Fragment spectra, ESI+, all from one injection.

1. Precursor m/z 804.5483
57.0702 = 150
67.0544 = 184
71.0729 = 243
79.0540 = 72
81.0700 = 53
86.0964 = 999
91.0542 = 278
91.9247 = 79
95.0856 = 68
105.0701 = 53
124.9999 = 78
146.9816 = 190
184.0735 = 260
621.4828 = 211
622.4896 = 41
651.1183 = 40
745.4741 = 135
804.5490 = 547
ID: A weak lead: PC 36:4, C44H80NO8P, [M+Na]+. The call may need more than this one scan. It comes off at 791 s.
Peak formulas, by exact mass: 804.5490 C44H80NNaO8P+ precursor; 745.4741 C41H71NaO8P+ loss of C3H9N; 146.9816 C2H5NaO4P+; 105.0701 C8H9+; 95.0856 C7H11+; 91.0542 C7H7+; 86.0964 C5H12N+; 81.0700 C6H9+; 79.0540 C6H7+; 67.0544 C5H7+; 57.0702 C4H9+

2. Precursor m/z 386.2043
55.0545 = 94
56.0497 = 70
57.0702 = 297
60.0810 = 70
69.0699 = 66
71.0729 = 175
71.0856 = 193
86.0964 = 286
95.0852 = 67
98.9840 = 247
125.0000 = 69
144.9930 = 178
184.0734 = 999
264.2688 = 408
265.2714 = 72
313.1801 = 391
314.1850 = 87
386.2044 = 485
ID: Low-mass fragments fit 95.0852 C7H11+, 86.0964 C5H12N+, 71.0856 C5H11+, 69.0699 C5H9+, 60.0810 C3H10N+, 57.0702 C4H9+, 56.0497 C3H6N+, 55.0545 C4H7+. It comes off at 791 s.

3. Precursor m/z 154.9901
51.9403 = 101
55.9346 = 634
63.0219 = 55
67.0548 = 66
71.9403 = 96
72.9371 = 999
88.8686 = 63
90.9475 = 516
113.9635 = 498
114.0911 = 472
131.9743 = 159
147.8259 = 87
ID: Reads as inorganic or metal-containing ion. It comes off at 792 s.

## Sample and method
Sample origin: Homo sapiens
Mass spectrometer: Q Exactive
Run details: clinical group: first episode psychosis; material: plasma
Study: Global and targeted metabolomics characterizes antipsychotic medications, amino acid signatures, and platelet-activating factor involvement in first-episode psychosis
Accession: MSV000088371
